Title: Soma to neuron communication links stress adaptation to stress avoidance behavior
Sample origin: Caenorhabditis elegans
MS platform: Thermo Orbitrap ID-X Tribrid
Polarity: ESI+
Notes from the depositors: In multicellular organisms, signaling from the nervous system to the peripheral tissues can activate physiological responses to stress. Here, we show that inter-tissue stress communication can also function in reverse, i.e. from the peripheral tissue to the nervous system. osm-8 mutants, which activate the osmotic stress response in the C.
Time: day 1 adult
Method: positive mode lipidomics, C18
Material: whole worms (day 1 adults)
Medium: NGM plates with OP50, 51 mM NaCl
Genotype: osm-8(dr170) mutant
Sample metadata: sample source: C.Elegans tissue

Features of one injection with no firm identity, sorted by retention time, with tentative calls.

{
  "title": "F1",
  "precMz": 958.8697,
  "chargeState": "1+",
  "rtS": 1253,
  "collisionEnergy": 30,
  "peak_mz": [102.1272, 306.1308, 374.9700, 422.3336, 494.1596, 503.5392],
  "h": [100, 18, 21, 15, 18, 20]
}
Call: Ion formula probably C61H114NO6+. The selected precursor is its M+2 isotope peak.

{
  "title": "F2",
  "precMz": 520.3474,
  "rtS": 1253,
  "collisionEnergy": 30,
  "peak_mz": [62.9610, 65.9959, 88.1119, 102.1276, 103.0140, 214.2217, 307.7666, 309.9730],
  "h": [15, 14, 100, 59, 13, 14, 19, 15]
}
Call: Fragments with one fitting formula: 102.1276 C6H16N+, 88.1119 C5H14N+. Ranked ion formulas (unconfirmed): C26H50NO9+, score 0.19.

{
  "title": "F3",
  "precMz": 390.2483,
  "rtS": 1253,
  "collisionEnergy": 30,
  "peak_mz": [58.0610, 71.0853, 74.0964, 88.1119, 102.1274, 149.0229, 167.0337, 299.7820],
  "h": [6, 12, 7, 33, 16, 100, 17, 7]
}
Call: Fragments with one fitting formula: 102.1274 C6H16N+, 88.1119 C5H14N+, 74.0964 C4H12N+, 71.0853 C5H11+.

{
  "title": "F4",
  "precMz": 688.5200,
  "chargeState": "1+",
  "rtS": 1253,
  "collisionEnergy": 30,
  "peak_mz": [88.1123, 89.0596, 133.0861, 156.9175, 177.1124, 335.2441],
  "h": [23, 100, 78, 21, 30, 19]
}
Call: Ion formula probably C34H74NO12+. Class: Organooxygen compounds.
Peak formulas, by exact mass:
- m/z 89.0596 C4H9O2+
- m/z 133.0861 C6H13O3+
- m/z 177.1124 C8H17O4+
- m/z 335.2441 C20H33NO3+•

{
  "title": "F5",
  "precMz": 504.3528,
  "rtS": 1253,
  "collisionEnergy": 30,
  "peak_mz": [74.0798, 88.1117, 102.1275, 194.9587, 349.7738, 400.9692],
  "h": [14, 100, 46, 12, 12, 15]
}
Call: Fragments with one fitting formula: 102.1275 C6H16N+, 88.1117 C5H14N+. Ranked ion formulas (unconfirmed): C26H50NO8+, score 0.25.

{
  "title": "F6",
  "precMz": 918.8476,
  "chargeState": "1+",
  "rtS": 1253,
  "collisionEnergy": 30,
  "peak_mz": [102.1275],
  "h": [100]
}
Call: Ion formula probably C58H112NO6+.

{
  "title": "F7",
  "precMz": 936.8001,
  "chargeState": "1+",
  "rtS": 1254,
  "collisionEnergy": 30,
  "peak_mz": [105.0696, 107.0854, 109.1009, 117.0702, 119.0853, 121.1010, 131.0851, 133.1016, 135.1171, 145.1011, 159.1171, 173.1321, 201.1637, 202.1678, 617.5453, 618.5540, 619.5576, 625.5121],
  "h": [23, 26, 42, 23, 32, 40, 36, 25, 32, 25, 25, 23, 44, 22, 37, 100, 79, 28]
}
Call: The ion is C60H106NO6+. Class: Glycerolipids.
Peak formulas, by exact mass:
- m/z 105.0696 C8H9+
- m/z 107.0854 C8H11+
- m/z 109.1009 C8H13+
- m/z 117.0702 C9H9+
- m/z 119.0853 C9H11+
- m/z 121.1010 C9H13+
- m/z 131.0851 C10H11+
- m/z 133.1016 C10H13+
- m/z 135.1171 C10H15+
- m/z 145.1011 C11H13+
- m/z 159.1171 C12H15+
- m/z 173.1321 C13H17+
- m/z 201.1637 C15H21+

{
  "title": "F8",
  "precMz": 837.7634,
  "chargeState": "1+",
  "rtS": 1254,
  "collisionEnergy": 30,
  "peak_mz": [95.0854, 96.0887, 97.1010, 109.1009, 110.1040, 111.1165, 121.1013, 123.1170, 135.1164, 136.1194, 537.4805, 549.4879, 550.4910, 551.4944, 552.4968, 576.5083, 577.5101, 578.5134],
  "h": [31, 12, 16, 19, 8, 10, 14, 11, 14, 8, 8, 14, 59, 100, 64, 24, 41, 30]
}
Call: The ion is C51H101N2O6+. This ion alone may not settle the call.

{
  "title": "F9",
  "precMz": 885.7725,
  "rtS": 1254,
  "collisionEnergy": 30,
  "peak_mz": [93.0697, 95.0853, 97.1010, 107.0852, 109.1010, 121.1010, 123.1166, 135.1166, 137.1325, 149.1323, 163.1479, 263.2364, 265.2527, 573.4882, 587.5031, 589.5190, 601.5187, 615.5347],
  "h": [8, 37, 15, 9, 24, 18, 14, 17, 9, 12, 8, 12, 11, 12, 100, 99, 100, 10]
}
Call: Ion formula probably C56H102NO6+.

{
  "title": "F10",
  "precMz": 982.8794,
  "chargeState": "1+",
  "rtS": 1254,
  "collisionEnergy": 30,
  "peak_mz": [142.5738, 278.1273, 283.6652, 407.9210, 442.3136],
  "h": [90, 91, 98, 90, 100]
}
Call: Ion formula probably C63H116NO6+. Some main peaks are unassigned, so the spectrum may be mixed.

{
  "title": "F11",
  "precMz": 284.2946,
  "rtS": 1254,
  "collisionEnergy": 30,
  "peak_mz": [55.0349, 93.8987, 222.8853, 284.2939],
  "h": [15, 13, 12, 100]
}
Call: Ion formula probably C18H38NO+.

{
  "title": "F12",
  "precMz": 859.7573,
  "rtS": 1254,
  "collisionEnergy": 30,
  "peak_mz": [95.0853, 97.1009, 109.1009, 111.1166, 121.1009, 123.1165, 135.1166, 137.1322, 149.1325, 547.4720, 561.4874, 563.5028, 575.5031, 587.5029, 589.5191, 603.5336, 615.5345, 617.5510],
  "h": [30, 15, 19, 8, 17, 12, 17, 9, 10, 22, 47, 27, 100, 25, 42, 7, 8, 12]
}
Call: Ion formula probably C54H100NO6+.

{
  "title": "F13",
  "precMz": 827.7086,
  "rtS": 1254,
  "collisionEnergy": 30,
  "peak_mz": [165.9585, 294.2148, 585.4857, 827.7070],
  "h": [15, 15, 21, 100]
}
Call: The ion is C51H96NaO6+. This ion alone may not settle the call.

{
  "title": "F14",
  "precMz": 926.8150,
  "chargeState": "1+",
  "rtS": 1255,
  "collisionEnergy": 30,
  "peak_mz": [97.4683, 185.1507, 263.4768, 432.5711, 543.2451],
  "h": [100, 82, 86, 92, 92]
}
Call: Ion formula probably C59H108NO6+. A better scan would help confirm this. Some main peaks are unassigned, so the spectrum may be mixed.

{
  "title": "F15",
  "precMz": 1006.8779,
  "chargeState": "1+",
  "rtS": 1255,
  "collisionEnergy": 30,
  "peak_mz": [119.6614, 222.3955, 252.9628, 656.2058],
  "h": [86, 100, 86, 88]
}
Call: Ion formula probably C65H116NO6+. A better scan would help confirm this. Some main peaks are unassigned, so the spectrum may be mixed.

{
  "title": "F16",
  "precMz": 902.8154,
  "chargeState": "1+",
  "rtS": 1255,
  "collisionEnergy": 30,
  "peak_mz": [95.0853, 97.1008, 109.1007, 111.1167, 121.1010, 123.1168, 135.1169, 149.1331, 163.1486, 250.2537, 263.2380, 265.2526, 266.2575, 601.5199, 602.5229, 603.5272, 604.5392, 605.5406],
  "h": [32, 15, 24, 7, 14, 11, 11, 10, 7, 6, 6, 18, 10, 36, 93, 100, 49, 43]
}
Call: The ion is C57H108NO6+.

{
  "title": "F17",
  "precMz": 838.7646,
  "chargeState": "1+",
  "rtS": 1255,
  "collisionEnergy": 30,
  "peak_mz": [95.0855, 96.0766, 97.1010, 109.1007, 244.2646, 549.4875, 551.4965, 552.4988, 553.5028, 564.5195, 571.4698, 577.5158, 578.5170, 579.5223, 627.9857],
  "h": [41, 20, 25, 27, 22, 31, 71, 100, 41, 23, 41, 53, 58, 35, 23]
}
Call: Fragments with one fitting formula: 109.1007 C8H13+, 97.1010 C7H13+, 95.0855 C7H11+.

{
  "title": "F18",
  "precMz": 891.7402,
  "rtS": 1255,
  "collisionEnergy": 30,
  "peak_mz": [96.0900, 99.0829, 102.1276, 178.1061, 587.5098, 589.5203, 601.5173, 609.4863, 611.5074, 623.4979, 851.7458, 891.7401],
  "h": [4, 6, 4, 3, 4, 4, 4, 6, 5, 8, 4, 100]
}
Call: The ion is C56H100NaO6+. This ion alone may not settle the call. The spectrum may be mixed.

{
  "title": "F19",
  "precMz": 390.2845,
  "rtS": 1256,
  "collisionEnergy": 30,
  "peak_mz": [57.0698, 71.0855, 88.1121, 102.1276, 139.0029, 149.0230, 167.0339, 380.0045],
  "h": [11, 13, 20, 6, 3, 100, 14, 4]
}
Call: Fragments with one fitting formula: 102.1276 C6H16N+, 88.1121 C5H14N+, 71.0855 C5H11+, 57.0698 C4H9+.

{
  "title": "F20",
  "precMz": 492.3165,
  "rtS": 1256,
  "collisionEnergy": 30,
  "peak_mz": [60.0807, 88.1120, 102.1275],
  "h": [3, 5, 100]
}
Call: Fragments with one fitting formula: 102.1275 C6H16N+. Ranked ion formulas (unconfirmed): C24H46NO9+, score 0.79. The spectrum may be mixed.

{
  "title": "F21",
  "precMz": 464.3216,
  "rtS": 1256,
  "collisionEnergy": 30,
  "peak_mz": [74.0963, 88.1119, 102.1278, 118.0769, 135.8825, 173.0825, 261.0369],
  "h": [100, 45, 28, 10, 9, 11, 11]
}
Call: Fragments with one fitting formula: 102.1278 C6H16N+, 88.1119 C5H14N+, 74.0963 C4H12N+. Ranked ion formulas (unconfirmed): C23H46NO8+, score 0.46. The spectrum may be mixed.

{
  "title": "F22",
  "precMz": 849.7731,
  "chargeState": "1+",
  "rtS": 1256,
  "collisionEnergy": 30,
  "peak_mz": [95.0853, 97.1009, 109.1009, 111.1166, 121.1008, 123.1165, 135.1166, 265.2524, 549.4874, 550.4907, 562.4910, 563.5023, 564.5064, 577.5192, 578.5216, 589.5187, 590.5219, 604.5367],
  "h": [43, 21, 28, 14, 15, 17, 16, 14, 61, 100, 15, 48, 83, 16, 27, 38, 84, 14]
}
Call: The ion is C53H102NO6+. Class: Glycerolipids. The selected precursor is its M+1 isotope peak.

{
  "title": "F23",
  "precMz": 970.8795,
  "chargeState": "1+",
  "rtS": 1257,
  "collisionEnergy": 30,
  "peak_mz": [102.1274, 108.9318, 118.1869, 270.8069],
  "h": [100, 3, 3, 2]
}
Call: Ion formula probably C62H116NO6+.

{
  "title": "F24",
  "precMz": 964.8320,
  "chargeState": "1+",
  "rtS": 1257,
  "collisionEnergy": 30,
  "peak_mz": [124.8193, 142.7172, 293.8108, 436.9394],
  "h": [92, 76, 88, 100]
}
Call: The ion is C62H110NO6+. A better scan would help confirm this. Some main peaks are unassigned, so the spectrum may be mixed.

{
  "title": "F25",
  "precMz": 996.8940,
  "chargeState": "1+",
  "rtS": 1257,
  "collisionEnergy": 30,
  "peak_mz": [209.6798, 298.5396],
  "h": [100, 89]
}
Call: Ion formula probably C64H118NO6+. A better scan would help confirm this. Some main peaks are unassigned, so the spectrum may be mixed.
